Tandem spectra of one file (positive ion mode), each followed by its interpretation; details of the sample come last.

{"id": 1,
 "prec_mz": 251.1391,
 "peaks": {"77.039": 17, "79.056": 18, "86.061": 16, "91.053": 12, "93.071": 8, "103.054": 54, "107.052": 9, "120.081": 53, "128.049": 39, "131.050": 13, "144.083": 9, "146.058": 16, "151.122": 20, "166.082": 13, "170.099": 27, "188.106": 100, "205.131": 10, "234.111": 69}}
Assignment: Small ions: 120.081 C8H10N+, 103.054 C8H7+, 93.071 C7H9+, 86.061 C4H8NO+, 77.039 C6H5+. Possible markers: 120.081 (phenylalanine immonium). RT = 4.1 min

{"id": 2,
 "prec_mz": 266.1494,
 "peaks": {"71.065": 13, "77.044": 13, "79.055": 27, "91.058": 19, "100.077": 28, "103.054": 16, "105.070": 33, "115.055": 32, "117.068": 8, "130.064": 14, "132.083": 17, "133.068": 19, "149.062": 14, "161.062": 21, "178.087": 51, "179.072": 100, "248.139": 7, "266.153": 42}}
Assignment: Best ion formula, uncertain: C13H20N3O3+. RT = 4.2 min

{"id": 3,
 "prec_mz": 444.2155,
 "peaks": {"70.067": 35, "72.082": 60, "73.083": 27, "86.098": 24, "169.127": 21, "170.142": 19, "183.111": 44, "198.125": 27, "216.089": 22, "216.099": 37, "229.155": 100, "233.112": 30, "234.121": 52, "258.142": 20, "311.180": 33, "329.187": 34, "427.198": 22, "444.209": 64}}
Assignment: Small ions: 72.082 C4H10N+. RT = 4.2 min

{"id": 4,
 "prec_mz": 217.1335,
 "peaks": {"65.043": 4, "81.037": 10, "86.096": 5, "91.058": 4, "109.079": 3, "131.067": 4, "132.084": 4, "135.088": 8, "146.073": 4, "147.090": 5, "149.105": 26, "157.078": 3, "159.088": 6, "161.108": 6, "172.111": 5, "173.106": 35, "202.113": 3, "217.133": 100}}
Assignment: C13H17N2O+; most likely C13H16N2O as [M+H]+. No structure assigned. RT = 4.2 min

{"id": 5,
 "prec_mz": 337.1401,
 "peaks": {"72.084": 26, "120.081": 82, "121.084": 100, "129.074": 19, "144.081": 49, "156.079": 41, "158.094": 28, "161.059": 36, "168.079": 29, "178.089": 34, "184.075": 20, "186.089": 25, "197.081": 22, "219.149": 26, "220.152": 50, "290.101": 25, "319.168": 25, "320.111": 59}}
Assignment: Small ions: 144.081 C10H10N+, 120.081 C8H10N+. Possible markers: 120.081 (phenylalanine immonium). RT = 4.2 min

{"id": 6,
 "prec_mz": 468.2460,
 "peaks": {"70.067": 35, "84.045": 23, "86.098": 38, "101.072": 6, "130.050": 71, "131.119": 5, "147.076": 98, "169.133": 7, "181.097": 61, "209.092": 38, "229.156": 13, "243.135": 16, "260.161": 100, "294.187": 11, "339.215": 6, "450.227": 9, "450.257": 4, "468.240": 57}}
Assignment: Small ions: 147.076 C5H11N2O3+, 131.119 C6H15N2O+, 130.050 C5H8NO3+, 101.072 C4H9N2O+, 84.045 C4H6NO+. Possible markers: 84.045 (glutamate or glutamine fragment). RT = 4.2 min

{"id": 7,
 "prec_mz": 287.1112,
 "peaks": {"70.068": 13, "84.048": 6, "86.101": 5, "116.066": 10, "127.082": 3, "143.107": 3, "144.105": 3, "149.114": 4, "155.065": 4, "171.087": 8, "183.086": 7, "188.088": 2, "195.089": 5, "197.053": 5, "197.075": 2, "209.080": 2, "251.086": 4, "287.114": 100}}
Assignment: Small ions: 143.107 C8H15O2+. RT = 4.2 min

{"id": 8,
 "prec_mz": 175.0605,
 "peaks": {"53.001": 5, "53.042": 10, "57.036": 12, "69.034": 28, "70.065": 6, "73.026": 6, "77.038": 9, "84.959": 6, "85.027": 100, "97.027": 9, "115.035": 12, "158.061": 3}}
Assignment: Best ion formula, uncertain: C7H11O5+. This spectrum alone may not be enough to confirm it. RT = 4.3 min

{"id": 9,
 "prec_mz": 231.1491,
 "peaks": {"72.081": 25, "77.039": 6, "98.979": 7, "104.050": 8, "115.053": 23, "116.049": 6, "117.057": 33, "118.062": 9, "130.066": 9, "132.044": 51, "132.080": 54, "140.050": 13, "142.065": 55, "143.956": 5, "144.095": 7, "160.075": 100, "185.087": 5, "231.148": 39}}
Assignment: Assigned ions: 142.065 C10H8N+, 132.080 C9H10N+. C14H19N2O+; most likely C14H18N2O as [M+H]+. No structure assigned. RT = 4.3 min.
Ranked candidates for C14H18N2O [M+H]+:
- 0.26 2'-propan-2-ylspiro[1H-indole-3,3'-pyrrolidine]-2-one, CC(C)C1NCCC12C(=O)Nc1ccccc12
- 0.06 2'-ethyl-2'-methylspiro[1H-indole-3,3'-pyrrolidine]-2-one, CCC1(C)NCCC12C(=O)Nc1ccccc12
- 0.05 CCCC1NCCC12C(=O)Nc1ccccc12 (in silico)
- 0.63 not listed

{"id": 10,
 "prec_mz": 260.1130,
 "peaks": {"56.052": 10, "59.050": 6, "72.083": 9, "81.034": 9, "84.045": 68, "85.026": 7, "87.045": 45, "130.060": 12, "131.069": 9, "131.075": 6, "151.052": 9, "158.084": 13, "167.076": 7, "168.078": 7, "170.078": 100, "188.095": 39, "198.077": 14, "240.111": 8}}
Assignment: Small ions: 87.045 C4H7O2+, 84.045 C4H6NO+, 81.034 C5H5O+, 59.050 C3H7O+. Possible markers: 84.045 (glutamate or glutamine fragment). RT = 4.3 min

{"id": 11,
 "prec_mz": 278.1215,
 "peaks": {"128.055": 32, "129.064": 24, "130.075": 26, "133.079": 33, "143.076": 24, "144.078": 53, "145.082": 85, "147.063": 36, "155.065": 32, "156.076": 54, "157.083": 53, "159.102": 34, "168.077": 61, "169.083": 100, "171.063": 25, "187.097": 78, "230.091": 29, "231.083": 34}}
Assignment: Composition C14H17N2O4+; not identified further. The selected precursor is its M+1 isotope peak. RT = 4.3 min

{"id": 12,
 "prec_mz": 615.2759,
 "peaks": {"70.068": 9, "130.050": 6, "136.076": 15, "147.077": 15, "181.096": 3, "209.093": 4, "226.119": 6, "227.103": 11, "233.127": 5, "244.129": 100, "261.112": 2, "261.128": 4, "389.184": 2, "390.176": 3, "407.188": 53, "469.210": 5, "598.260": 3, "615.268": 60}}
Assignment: Small ions: 147.077 C5H11N2O3+, 130.050 C5H8NO3+. RT = 4.3 min

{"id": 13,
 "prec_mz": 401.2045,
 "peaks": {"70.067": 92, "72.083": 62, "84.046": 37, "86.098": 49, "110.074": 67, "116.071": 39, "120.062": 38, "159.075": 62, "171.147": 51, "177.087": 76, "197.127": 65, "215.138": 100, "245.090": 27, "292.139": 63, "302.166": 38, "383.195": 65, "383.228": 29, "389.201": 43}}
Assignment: Losses from the precursor: H2O to 383.195. Small ions: 116.071 C5H10NO2+, 86.098 C5H12N+. Possible markers: 86.098 (leucine or isoleucine immonium). RT = 4.3 min

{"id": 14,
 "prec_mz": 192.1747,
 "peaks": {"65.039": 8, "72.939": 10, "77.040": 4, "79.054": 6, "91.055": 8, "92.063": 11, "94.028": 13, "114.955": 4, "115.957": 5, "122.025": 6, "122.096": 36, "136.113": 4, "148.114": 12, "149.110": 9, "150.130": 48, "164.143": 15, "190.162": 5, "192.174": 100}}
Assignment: Best ion formula, uncertain: C13H22N+. RT = 4.4 min

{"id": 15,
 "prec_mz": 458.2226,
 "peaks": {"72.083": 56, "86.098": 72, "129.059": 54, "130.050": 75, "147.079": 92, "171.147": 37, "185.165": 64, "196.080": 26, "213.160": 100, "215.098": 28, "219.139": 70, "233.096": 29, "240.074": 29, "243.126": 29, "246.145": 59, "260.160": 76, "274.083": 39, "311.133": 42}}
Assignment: Small ions: 130.050 C5H8NO3+. RT = 4.4 min

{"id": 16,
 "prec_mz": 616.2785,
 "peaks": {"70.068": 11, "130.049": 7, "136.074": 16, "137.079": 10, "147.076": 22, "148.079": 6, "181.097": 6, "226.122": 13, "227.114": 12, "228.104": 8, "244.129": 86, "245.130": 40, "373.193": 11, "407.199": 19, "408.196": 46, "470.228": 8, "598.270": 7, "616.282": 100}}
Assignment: C29H39N6O9+; most likely C29H38N6O9 as [M+H]+. No structure assigned. The selected precursor is its M+1 isotope peak. RT = 4.4 min

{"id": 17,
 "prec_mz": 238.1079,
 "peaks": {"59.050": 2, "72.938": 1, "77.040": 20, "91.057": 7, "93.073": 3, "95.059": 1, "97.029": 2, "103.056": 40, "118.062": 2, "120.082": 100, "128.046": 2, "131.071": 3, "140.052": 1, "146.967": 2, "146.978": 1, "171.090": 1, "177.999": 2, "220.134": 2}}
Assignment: [M+H]+ of C12H15NO4, probably N-lactoyl-phenylalanine, CC(O)C(=O)NC(Cc1ccccc1)C(=O)O. RT = 4.4 min.
Ranked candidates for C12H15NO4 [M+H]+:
- 0.88 N-lactoyl-phenylalanine, CC(O)C(=O)NC(Cc1ccccc1)C(=O)O
- 0.12 not listed

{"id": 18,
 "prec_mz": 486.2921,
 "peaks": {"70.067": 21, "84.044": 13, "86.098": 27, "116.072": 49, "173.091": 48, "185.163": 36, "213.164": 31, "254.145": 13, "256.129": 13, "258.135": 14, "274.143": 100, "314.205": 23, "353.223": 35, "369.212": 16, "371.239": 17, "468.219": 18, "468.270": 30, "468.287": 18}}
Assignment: Small ions: 84.044 C4H6NO+. RT = 4.4 min

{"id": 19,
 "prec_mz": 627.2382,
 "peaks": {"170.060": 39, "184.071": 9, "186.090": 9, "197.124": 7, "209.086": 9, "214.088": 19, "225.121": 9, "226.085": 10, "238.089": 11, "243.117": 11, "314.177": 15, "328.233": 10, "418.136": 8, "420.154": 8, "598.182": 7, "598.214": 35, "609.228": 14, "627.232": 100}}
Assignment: Losses from the precursor: H2O to 609.228. Formula candidates: C32H39N2O9S+ (score 0.08, explains 96%). RT = 4.4 min

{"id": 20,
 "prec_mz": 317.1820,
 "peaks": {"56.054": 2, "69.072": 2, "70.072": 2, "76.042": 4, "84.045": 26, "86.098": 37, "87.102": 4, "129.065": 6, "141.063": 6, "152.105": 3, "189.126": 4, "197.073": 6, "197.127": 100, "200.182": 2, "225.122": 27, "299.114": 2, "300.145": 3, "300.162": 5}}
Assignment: Best ion formula, uncertain: C13H25N4O5+. Another ion of the same compound would help confirm this. RT = 4.5 min

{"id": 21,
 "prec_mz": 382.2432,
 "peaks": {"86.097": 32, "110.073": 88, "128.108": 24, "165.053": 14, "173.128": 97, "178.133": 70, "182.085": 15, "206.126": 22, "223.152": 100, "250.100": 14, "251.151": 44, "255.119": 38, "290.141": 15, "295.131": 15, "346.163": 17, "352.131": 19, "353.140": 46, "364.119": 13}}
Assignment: Tentatively CCC(C)C(NC(=O)C(NC(=O)C(N)Cc1cnc[nH]1)C(C)CC)C(=O)O or a related isomer (C18H31N5O4, [M+H]+). Class: Polypeptides. This scan alone may not settle the call. RT = 4.5 min.
Ranked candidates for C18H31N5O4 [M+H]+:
- 0.05 CCC(C)C(NC(=O)C(NC(=O)C(N)Cc1cnc[nH]1)C(C)CC)C(=O)O
- 0.04 CC(C)CC(NC(=O)C(CC(C)C)NC(=O)C(N)Cc1cnc[nH]1)C(=O)O
- 0.03 CCC(C)C(NC(=O)C(CC(C)C)NC(=O)C(N)Cc1cnc[nH]1)C(=O)O
- 0.03 CCC(C)C(NC(=O)C(N)Cc1cnc[nH]1)C(=O)NC(CC(C)C)C(=O)O
- 0.85 not listed

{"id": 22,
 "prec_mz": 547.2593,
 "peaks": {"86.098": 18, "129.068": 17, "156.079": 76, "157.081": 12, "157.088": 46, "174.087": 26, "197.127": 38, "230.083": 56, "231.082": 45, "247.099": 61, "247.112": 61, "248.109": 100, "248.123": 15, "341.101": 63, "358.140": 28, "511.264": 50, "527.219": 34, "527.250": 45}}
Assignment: Small ions: 174.087 C6H12N3O3+, 86.098 C5H12N+. Possible markers: 86.098 (leucine or isoleucine immonium). RT = 4.5 min

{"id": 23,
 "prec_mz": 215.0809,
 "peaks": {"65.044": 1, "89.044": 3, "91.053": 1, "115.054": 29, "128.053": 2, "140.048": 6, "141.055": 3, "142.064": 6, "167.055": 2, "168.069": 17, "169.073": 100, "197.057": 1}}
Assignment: Best ion formula, uncertain: C12H11N2O2+. This spectrum alone may not be enough to confirm it. RT = 4.5 min

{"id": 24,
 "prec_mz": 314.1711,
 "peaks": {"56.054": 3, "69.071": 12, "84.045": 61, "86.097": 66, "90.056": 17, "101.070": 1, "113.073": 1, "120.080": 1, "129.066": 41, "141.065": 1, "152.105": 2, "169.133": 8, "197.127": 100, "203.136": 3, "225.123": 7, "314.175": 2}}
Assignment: Fragments: 129.066 C5H9N2O2+, 86.097 C5H12N+, 84.045 C4H6NO+. Composition C14H24N3O5+; not identified further. RT = 4.5 min

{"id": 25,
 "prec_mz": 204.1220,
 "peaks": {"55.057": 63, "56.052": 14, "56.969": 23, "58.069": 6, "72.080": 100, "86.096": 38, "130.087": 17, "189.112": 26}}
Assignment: Losses from the precursor: C5H8O4 to 72.080. Composition C9H18NO4+; not identified further. RT = 4.5 min

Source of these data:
Source given for the study: vinegar
Mass spectrometer: Agilent 5977B,  TripleTOF5600
Material: commercial vinegar
Study: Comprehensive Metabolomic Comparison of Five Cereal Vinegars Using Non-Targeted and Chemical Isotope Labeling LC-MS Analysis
Keywords: GC-MS, LC-MS
